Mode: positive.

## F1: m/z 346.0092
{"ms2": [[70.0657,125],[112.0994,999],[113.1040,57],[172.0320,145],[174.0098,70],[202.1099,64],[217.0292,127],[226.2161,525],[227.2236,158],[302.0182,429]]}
Precursor loses CO2 to 302.0182. Fragments with one fitting formula: 70.0657 C4H8N+. Eluted at 4.1 min.

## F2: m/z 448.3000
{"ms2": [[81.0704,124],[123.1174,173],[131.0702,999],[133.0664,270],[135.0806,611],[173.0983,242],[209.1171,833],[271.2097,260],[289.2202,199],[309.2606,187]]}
Fragments with one fitting formula: 123.1174 C9H15+, 81.0704 C6H9+. Eluted at 4.1 min.

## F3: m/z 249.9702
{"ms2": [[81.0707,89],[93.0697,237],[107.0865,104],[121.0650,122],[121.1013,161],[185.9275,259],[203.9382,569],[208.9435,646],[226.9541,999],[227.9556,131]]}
No confident match or formula. Eluted at 4.2 min.

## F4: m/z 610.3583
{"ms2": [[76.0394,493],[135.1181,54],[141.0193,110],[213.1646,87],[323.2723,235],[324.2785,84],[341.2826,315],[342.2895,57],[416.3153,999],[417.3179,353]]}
Tentatively CC(CCC(=O)NCC(=O)O)C1CCC2C3CCC4CC(OC5OC(C(=O)O)C(O)C(O)C5O)CCC4(C)C3CCC12C or a related isomer (C32H51NO10, [M+H]+). Class: Steroids and steroid derivatives. Eluted at 4.3 min.
Possible structures for C32H51NO10 [M+H]+ (probability): CC(CCC(=O)NCC(=O)O)C1CCC2C3CCC4CC(OC5OC(C(=O)O)C(O)C(O)C5O)CCC4(C)C3CCC12C: 33%; CC(CCC(=O)NCC(=O)O)C1CCC2C3CCC4CC(OC(=O)C(O)C(O)C(O)C(O)C=O)CCC4(C)C3CCC12C (in silico): 4%; other: 63%

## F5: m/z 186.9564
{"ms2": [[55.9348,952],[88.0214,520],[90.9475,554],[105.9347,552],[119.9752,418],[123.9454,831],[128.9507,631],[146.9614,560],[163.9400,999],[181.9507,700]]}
Likely inorganic or metal-containing ion. Eluted at 4.1 min.

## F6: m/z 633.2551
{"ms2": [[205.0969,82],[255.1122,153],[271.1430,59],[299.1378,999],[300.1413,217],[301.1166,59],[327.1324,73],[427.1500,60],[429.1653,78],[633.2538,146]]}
Best ion formula, uncertain: C33H37N4O9+. Eluted at 4.3 min.

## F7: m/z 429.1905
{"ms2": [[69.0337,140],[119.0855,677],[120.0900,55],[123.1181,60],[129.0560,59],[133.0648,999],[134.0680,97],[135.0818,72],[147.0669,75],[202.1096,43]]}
Best ion formula, uncertain: C24H29O7+. Eluted at 4.3 min.

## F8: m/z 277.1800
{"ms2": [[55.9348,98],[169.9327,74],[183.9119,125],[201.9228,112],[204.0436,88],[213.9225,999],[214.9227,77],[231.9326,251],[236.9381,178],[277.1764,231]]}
Best ion formula, uncertain: C17H25O3+. A better scan would help confirm this. Some main peaks are unassigned, so the spectrum may be mixed. Eluted at 4.4 min.

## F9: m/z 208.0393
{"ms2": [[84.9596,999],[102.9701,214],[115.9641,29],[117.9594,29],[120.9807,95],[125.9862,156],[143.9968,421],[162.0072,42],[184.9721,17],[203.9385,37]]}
Likely calcium adduct ion: CaC7H10N3O2+. Eluted at 4.2 min.

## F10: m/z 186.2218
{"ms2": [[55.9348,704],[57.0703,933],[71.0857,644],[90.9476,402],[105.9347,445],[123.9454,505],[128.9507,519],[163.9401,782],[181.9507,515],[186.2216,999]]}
Ion formula C12H28N+; adduct and structure open. Some main peaks are unassigned, so the spectrum may be mixed. Eluted at 4.2 min.

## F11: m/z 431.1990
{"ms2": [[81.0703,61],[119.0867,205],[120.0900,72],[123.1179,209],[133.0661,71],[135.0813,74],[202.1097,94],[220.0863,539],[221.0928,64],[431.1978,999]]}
Ion formula C27H23N6+; adduct and structure open. A better scan would help confirm this. Eluted at 4.2 min.

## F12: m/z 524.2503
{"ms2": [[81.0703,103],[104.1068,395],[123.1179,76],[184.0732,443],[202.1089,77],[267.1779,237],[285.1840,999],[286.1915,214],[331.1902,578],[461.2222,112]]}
Fragments with one fitting formula: 104.1068 C5H14NO+, 81.0703 C6H9+. Eluted at 4.2 min.

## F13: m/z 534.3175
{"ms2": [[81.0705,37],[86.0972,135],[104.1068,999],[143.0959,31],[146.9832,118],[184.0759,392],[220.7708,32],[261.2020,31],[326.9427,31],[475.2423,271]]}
Tentatively the lipid LPC 16:0;O (C24H50NO8P, [M+Na]+). Eluted at 4.1 min.

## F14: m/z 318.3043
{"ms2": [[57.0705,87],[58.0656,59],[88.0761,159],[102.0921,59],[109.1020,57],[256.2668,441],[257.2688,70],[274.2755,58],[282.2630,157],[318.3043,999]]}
Fragments with one fitting formula: 109.1020 C8H13+, 102.0921 C5H12NO+, 88.0761 C4H10NO+, 58.0656 C3H8N+, 57.0705 C4H9+. Eluted at 4.2 min.

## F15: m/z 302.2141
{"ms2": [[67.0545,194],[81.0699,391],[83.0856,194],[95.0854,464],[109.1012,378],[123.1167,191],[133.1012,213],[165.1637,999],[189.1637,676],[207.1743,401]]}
Best ion formula, uncertain: C16H32NO2S+. Eluted at 4.3 min.

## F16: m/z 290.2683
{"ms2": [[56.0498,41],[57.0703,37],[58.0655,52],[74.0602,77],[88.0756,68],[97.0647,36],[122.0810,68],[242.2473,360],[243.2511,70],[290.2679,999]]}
C16H36NO3+; most likely C16H35NO3 as [M+H]+. No structure assigned. Class: Organonitrogen compounds. Eluted at 4.2 min.
Possible structures for C16H35NO3 [M+H]+ (probability): N,N-bis(2-hydroxyethyl)dodecan-1-amine oxide, CCCCCCCCCCCC[N+]([O-])(CCO)CCO: 49%; other: 51%

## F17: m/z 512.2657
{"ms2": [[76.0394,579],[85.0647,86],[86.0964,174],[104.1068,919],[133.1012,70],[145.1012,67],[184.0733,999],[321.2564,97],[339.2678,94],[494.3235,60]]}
Candidate ion formulas, none certain: C29H38NO7+, score 0.21. Fragments with one fitting formula: 145.1012 C11H13+, 133.1012 C10H13+, 104.1068 C5H14NO+, 86.0964 C5H12N+, 76.0394 C2H6NO2+. Eluted at 4.1 min.

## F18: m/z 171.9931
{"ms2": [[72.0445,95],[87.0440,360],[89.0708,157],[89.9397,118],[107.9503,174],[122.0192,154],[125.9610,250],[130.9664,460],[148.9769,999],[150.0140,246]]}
Likely inorganic or metal-containing ion. Eluted at 4.3 min.

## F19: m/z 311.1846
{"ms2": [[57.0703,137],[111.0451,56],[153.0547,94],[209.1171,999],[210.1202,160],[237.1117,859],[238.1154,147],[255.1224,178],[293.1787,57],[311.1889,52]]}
C17H27O5+; most likely C17H26O5 as [M+H]+. No structure assigned. Eluted at 4.5 min.

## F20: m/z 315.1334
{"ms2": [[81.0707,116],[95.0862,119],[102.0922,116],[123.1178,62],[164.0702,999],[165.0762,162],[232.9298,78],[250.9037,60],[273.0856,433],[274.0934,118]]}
C17H19N2O4+; most likely C17H18N2O4 as [M+H]+. No structure assigned. A better scan would help confirm this. Eluted at 4.2 min.

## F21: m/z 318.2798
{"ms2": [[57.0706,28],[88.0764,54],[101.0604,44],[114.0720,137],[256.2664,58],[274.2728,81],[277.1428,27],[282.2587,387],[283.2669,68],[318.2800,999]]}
Best ion formula, uncertain: C21H36NO+. This spectrum alone may not be enough to confirm it. Eluted at 4.1 min.

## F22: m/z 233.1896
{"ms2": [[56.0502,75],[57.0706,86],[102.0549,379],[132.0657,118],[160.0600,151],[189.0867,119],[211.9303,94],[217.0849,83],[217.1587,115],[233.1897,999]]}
Best ion formula, uncertain: C16H25O+. This spectrum alone may not be enough to confirm it. Eluted at 4.1 min.

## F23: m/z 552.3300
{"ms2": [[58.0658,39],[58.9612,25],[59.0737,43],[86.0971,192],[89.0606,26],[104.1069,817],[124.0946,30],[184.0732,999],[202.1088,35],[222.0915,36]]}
Tentatively the lipid LPC 18:2;O2 (C26H50NO9P, [M+H]+). Eluted at 4.4 min.

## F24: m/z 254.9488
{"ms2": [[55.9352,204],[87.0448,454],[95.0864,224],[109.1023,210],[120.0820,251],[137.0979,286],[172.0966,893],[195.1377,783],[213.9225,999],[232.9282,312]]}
Likely inorganic or metal-containing ion. A better scan would help confirm this. Eluted at 4.2 min.

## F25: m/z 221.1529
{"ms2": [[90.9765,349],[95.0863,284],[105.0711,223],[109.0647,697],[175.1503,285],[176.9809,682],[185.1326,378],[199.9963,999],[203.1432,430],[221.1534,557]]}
Ion formula C14H21O2+; adduct and structure open. Eluted at 4.1 min.

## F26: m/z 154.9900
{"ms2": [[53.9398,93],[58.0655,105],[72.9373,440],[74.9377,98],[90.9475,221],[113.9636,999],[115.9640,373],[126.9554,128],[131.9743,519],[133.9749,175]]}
Likely inorganic or metal-containing ion. Eluted at 4.1 min.

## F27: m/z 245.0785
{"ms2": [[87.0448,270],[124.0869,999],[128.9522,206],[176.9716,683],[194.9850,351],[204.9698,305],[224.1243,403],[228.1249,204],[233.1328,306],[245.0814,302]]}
Ion formula C12H14NaO4+; adduct and structure open. This ion alone may not settle the call. Some main peaks are unassigned, so the spectrum may be mixed. Eluted at 4.2 min.

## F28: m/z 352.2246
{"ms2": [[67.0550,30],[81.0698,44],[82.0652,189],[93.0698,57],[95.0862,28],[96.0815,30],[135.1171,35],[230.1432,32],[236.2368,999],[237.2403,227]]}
Ion formula C16H35NO5P+; adduct and structure open. Eluted at 4.3 min.

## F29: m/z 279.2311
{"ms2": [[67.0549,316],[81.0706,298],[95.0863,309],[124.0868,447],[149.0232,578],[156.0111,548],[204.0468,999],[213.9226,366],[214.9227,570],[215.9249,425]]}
Best ion formula, uncertain: C18H31O2+. Some main peaks are unassigned, so the spectrum may be mixed. Eluted at 4.3 min.

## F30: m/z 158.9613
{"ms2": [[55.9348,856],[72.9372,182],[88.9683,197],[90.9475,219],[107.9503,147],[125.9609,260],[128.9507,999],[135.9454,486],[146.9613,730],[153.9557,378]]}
Likely inorganic or metal-containing ion. Eluted at 4.3 min.

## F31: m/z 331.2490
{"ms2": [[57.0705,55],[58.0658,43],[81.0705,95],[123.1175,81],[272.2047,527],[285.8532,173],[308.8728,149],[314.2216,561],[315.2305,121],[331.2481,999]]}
Best ion formula, uncertain: C18H35O5+. A better scan would help confirm this. Eluted at 4.3 min.

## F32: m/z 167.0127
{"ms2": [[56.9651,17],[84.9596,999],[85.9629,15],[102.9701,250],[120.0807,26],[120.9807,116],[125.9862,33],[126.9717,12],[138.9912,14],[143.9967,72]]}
Likely inorganic or metal-containing ion. Eluted at 4.1 min.

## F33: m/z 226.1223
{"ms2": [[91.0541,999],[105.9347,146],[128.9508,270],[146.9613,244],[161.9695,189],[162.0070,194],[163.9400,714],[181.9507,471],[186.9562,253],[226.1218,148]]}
Best ion formula, uncertain: C15H16NO+. Some main peaks are unassigned, so the spectrum may be mixed. Eluted at 4.3 min.

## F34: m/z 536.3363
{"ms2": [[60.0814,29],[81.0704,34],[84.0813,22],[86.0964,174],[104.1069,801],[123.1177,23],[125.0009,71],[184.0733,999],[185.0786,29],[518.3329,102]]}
Tentatively the lipid LPC 18:2;O (C26H50NO8P, [M+H]+). Eluted at 4.3 min.

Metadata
Organism: Homo sapiens
Mass spectrometer: Q Exactive
Preparation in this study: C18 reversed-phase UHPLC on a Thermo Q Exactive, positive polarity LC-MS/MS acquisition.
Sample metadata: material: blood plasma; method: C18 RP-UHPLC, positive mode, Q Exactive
Study: ONR HumanStudy
